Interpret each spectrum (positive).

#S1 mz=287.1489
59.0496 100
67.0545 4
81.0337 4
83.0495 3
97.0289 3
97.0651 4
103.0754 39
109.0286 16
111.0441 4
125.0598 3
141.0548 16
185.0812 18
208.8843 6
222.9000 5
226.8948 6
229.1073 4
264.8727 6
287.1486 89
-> Ranked ion formulas (unconfirmed): C14H23O6+, score 0.81. Top candidate: [M+H]+ of C14H22O6. Assuming C14H23O6+: fragment formulas: 229.1073 C11H17O5+, 185.0812 C9H13O4+, 141.0548 C7H9O3+, 109.0286 C6H5O2+, 103.0754 C5H11O2+, 97.0651 C6H9O+, 81.0337 C5H5O+, 59.0496 C3H7O+. Observed at 5.9 min.

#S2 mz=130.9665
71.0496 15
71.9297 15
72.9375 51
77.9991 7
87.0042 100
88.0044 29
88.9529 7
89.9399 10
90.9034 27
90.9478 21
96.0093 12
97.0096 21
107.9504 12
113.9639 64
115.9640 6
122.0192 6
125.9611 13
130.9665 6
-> Probably not a sample metabolite as such: iron adduct ion, FeC2H5NO2+. Observed at 5.9 min.

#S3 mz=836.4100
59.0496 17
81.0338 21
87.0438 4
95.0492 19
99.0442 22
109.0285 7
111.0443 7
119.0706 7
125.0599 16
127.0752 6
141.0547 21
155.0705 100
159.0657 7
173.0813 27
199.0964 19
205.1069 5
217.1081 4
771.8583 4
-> Fragments with one fitting formula: 173.0813 C8H13O4+, 159.0657 C7H11O4+, 155.0705 C8H11O3+, 141.0547 C7H9O3+, 125.0599 C7H9O2+, 119.0706 C5H11O3+, 111.0443 C6H7O2+, 109.0285 C6H5O2+, 99.0442 C5H7O2+, 95.0492 C6H7O+, 81.0338 C5H5O+, 59.0496 C3H7O+. Observed at 5.9 min.

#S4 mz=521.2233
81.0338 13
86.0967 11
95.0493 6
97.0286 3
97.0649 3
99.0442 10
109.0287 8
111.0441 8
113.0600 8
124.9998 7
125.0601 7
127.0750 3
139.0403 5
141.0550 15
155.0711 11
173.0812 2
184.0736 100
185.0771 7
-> Fragments with one fitting formula: 155.0711 C8H11O3+, 141.0550 C7H9O3+, 125.0601 C7H9O2+, 113.0600 C6H9O2+, 111.0441 C6H7O2+, 109.0287 C6H5O2+, 99.0442 C5H7O2+, 95.0493 C6H7O+, 86.0967 C5H12N+, 81.0338 C5H5O+. Observed at 5.9 min.

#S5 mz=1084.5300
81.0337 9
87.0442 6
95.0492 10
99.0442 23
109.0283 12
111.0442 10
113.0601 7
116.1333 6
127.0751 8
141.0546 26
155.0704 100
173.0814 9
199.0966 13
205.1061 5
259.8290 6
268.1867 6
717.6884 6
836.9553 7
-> Fragments with one fitting formula: 155.0704 C8H11O3+, 141.0546 C7H9O3+, 113.0601 C6H9O2+, 111.0442 C6H7O2+, 99.0442 C5H7O2+, 95.0492 C6H7O+, 87.0442 C4H7O2+, 81.0337 C5H5O+. Observed at 5.9 min.

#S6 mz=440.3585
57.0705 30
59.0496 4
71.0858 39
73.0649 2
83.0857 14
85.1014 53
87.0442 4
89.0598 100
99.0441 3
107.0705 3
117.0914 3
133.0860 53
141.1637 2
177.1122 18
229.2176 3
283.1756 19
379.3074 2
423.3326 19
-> Tentatively CCCCCCCCCCOCCOCCOCCOCCOCCOCCO or a related isomer (C22H46O7, [M+NH4]+). Class: Organooxygen compounds. Observed at 6.0 min.
Ranked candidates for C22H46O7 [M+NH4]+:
  CCCCCCCCCCOCCOCCOCCOCCOCCOCCO 0.64
  CC(C)CCCCCCCOCCOCCOCCOCCOCCOCCO 0.06
  other 0.30
Peak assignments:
  423.3326 C22H47O7+
  283.1756 C12H27O7+
  177.1122 C8H17O4+
  133.0860 C6H13O3+
  89.0598 C4H9O2+
  87.0442 C4H7O2+
  85.1014 C6H13+
  83.0857 C6H11+
  71.0858 C5H11+
  57.0705 C4H9+

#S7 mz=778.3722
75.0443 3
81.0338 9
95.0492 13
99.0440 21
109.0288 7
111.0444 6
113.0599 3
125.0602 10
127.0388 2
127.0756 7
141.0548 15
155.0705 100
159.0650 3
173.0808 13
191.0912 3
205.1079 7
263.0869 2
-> Tentative composition C32H60NO20+. Observed at 5.9 min.
Peak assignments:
  205.1079 C9H17O5+
  173.0808 C8H13O4+
  155.0705 C8H11O3+
  141.0548 C7H9O3+
  127.0756 C7H11O2+
  125.0602 C7H9O2+
  111.0444 C6H7O2+
  109.0288 C6H5O2+
  99.0440 C5H7O2+
  95.0492 C6H7O+
  81.0338 C5H5O+

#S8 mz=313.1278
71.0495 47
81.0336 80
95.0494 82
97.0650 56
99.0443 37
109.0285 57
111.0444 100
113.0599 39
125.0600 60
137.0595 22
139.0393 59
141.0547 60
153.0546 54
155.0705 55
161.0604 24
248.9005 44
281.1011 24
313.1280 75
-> Tentative composition C15H21O7+. Observed at 5.9 min.
Peak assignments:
  313.1280 precursor
  161.0604 C10H9O2+
  155.0705 C8H11O3+
  153.0546 C8H9O3+
  141.0547 C7H9O3+
  139.0393 C7H7O3+
  137.0595 C8H9O2+
  125.0600 C7H9O2+
  113.0599 C6H9O2+
  111.0444 C6H7O2+
  109.0285 C6H5O2+
  99.0443 C5H7O2+
  97.0650 C6H9O+
  95.0494 C6H7O+
  81.0336 C5H5O+
  71.0495 C4H7O+

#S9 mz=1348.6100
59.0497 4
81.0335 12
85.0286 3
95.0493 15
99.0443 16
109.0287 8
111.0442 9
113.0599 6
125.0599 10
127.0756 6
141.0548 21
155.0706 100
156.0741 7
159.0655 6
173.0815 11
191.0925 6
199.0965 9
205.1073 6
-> Fragments with one fitting formula: 159.0655 C7H11O4+, 155.0706 C8H11O3+, 141.0548 C7H9O3+, 127.0756 C7H11O2+, 125.0599 C7H9O2+, 113.0599 C6H9O2+, 111.0442 C6H7O2+, 109.0287 C6H5O2+, 99.0443 C5H7O2+, 95.0493 C6H7O+, 81.0335 C5H5O+. Observed at 5.9 min.

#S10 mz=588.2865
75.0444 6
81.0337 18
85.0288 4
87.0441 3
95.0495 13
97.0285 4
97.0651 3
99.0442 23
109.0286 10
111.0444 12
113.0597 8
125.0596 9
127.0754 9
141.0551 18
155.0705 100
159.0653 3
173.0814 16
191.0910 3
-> Tentative composition C24H46NO15+. Observed at 5.9 min.
Peak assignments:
  173.0814 C8H13O4+
  155.0705 C8H11O3+
  141.0551 C7H9O3+
  127.0754 C7H11O2+
  125.0596 C7H9O2+
  113.0597 C6H9O2+
  111.0444 C6H7O2+
  109.0286 C6H5O2+
  99.0442 C5H7O2+
  97.0285 C5H5O2+
  95.0495 C6H7O+
  85.0288 C4H5O2+
  81.0337 C5H5O+
  75.0444 C3H7O2+

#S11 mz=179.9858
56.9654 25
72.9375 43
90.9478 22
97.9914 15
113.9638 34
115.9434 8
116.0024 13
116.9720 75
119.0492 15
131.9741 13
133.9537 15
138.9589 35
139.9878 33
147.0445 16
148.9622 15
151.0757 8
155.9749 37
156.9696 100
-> Reads as inorganic or metal-containing ion. Observed at 5.9 min.

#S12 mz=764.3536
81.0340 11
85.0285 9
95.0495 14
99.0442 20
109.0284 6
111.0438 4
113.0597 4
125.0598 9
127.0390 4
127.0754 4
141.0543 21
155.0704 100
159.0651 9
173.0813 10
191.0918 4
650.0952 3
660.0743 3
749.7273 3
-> Ion C31H58NO20+, likely [M+NH4]+ of C31H54O20; structure open. Observed at 5.9 min.
Peak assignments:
  191.0918 C8H15O5+
  173.0813 C8H13O4+
  159.0651 C7H11O4+
  155.0704 C8H11O3+
  141.0543 C7H9O3+
  125.0598 C7H9O2+
  113.0597 C6H9O2+
  109.0284 C6H5O2+
  99.0442 C5H7O2+
  95.0495 C6H7O+
  85.0285 C4H5O2+
  81.0340 C5H5O+

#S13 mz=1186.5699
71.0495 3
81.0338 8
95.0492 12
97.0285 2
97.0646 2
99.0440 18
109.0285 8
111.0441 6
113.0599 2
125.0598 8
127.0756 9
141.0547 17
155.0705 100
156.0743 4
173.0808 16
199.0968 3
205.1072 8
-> Ion C50H92NO30+, likely [2M+NH4]+ of C25H44O15; structure open. Another ion of the same compound would help confirm this. Observed at 5.9 min.
Peak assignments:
  205.1072 C9H17O5+
  173.0808 C8H13O4+
  155.0705 C8H11O3+
  141.0547 C7H9O3+
  127.0756 C7H11O2+
  125.0598 C7H9O2+
  111.0441 C6H7O2+
  109.0285 C6H5O2+
  99.0440 C5H7O2+
  95.0492 C6H7O+
  81.0338 C5H5O+

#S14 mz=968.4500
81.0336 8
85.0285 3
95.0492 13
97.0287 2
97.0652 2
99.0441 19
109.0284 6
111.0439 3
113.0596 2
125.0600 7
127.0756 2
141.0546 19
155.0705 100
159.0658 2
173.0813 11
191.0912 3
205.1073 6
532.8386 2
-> Fragments with one fitting formula: 173.0813 C8H13O4+, 155.0705 C8H11O3+, 141.0546 C7H9O3+, 125.0600 C7H9O2+, 109.0284 C6H5O2+, 99.0441 C5H7O2+, 95.0492 C6H7O+, 81.0336 C5H5O+. Observed at 5.9 min.

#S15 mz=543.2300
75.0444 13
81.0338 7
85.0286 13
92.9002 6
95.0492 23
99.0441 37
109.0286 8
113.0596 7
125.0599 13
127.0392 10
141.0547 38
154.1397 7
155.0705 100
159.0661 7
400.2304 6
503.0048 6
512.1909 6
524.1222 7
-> Fragments with one fitting formula: 155.0705 C8H11O3+, 141.0547 C7H9O3+, 127.0392 C6H7O3+, 125.0599 C7H9O2+, 109.0286 C6H5O2+, 99.0441 C5H7O2+, 95.0492 C6H7O+, 85.0286 C4H5O2+, 81.0338 C5H5O+, 75.0444 C3H7O2+. Observed at 5.9 min.

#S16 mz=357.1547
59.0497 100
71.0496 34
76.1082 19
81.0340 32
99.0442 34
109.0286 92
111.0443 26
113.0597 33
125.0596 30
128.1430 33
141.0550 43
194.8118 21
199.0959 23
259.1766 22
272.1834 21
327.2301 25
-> Tentative composition C17H25O8+. Another ion of the same compound would help confirm this. Observed at 6.0 min.
Peak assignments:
  199.0959 C10H15O4+
  141.0550 C7H9O3+
  125.0596 C7H9O2+
  113.0597 C6H9O2+
  111.0443 C6H7O2+
  109.0286 C6H5O2+
  99.0442 C5H7O2+
  81.0340 C5H5O+
  71.0496 C4H7O+
  59.0497 C3H7O+

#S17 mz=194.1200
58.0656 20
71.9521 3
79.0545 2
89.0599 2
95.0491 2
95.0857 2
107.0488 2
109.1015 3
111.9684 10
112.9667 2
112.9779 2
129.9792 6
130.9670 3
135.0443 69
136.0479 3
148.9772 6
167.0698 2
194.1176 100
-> Ion C11H16NO2+, likely [M+H]+ of C11H15NO2; structure open. Observed at 5.9 min.
Ranked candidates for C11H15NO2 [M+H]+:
  Butyl 4-aminobenzoate, CCCCOC(=O)c1ccc(N)cc1 0.35
  pentyl pyridine-4-carboxylate, CCCCCOC(=O)c1ccncc1 0.04
  other 0.61
Peak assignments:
  194.1176 precursor
  135.0443 C8H7O2+
  109.1015 C8H13+
  58.0656 C3H8N+

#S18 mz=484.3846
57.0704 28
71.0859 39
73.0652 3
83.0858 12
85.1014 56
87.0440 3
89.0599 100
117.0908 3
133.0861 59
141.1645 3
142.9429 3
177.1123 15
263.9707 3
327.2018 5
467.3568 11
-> Tentatively CCCCCCCCCCOCCOCCOCCOCCOCCOCCOCCO or a related isomer (C24H50O8, [M+NH4]+). Class: Organooxygen compounds. Observed at 6.0 min.
Ranked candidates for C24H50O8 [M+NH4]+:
  CCCCCCCCCCOCCOCCOCCOCCOCCOCCOCCO 0.67
  other 0.33
Peak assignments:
  467.3568 C24H51O8+
  327.2018 C14H31O8+
  177.1123 C8H17O4+
  133.0861 C6H13O3+
  89.0599 C4H9O2+
  85.1014 C6H13+
  83.0858 C6H11+
  71.0859 C5H11+
  57.0704 C4H9+

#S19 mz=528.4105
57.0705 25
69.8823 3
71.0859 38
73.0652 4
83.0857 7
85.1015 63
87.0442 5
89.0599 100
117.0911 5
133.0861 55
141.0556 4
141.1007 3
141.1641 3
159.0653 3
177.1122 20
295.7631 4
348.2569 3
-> Likely CCCCCCCCCCOCCOCCOCCOCCOCCOCCOCCOCCO or a close isomer (C26H54O9, [M+NH4]+). Class: Organooxygen compounds. Observed at 6.0 min.
Ranked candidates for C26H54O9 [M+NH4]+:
  CCCCCCCCCCOCCOCCOCCOCCOCCOCCOCCOCCO 0.71
  other 0.29
Peak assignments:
  177.1122 C8H17O4+
  133.0861 C6H13O3+
  117.0911 C6H13O2+
  89.0599 C4H9O2+
  87.0442 C4H7O2+
  85.1015 C6H13+
  83.0857 C6H11+
  73.0652 C4H9O+
  71.0859 C5H11+
  57.0705 C4H9+

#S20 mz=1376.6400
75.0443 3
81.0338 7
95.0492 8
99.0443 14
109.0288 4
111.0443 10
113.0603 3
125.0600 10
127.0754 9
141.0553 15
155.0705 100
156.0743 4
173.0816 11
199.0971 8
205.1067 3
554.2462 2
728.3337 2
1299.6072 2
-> Fragments with one fitting formula: 155.0705 C8H11O3+, 141.0553 C7H9O3+, 127.0754 C7H11O2+, 125.0600 C7H9O2+, 111.0443 C6H7O2+, 99.0443 C5H7O2+, 95.0492 C6H7O+, 81.0338 C5H5O+. Observed at 5.8 min.

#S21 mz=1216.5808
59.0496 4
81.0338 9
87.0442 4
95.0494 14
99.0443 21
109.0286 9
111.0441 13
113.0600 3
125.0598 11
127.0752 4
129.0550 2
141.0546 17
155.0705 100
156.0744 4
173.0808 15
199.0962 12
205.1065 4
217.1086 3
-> Fragments with one fitting formula: 155.0705 C8H11O3+, 141.0546 C7H9O3+, 125.0598 C7H9O2+, 111.0441 C6H7O2+, 109.0286 C6H5O2+, 99.0443 C5H7O2+, 95.0494 C6H7O+, 81.0338 C5H5O+. Observed at 6.0 min.

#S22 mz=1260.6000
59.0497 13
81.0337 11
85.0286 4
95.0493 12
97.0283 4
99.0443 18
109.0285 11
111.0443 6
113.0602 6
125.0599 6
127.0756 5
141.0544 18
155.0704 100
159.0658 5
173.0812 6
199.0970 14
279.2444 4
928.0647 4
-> Fragments with one fitting formula: 155.0704 C8H11O3+, 125.0599 C7H9O2+, 113.0602 C6H9O2+, 111.0443 C6H7O2+, 109.0285 C6H5O2+, 99.0443 C5H7O2+, 95.0493 C6H7O+, 81.0337 C5H5O+, 59.0497 C3H7O+. Observed at 6.0 min.

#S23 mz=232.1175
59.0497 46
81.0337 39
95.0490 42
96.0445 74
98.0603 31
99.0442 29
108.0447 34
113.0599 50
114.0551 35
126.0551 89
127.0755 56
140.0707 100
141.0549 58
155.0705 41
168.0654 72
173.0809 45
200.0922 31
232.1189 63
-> Tentative composition C10H18NO5+. Observed at 5.9 min.
Peak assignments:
  232.1189 precursor
  200.0922 C9H14NO4+
  173.0809 C8H13O4+
  168.0654 C8H10NO3+
  155.0705 C8H11O3+
  141.0549 C7H9O3+
  140.0707 C7H10NO2+
  127.0755 C7H11O2+
  126.0551 C6H8NO2+
  114.0551 C5H8NO2+
  113.0599 C6H9O2+
  108.0447 C6H6NO+
  99.0442 C5H7O2+
  98.0603 C5H8NO+
  96.0445 C5H6NO+
  95.0490 C6H7O+
  81.0337 C5H5O+
  59.0497 C3H7O+

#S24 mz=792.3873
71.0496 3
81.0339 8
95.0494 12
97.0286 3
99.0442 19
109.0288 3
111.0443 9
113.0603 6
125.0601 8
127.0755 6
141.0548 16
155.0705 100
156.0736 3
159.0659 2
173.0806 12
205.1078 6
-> Fragments with one fitting formula: 155.0705 C8H11O3+, 141.0548 C7H9O3+, 127.0755 C7H11O2+, 125.0601 C7H9O2+, 113.0603 C6H9O2+, 111.0443 C6H7O2+, 99.0442 C5H7O2+, 95.0494 C6H7O+, 81.0339 C5H5O+. Observed at 6.0 min.

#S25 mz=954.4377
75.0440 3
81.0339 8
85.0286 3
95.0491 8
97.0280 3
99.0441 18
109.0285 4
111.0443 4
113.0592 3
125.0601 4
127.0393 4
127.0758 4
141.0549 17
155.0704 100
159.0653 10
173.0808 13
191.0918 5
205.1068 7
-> Fragments with one fitting formula: 155.0704 C8H11O3+, 141.0549 C7H9O3+, 99.0441 C5H7O2+, 95.0491 C6H7O+, 81.0339 C5H5O+. Observed at 5.9 min.

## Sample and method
Organism: Homo sapiens
Mass spectrometer: Q Exactive
Extract: 80% methanol
Material: saliva
Time: waking
Title: SEED - Saliva Dataset
Tags: saliva, human, SEED
Accession: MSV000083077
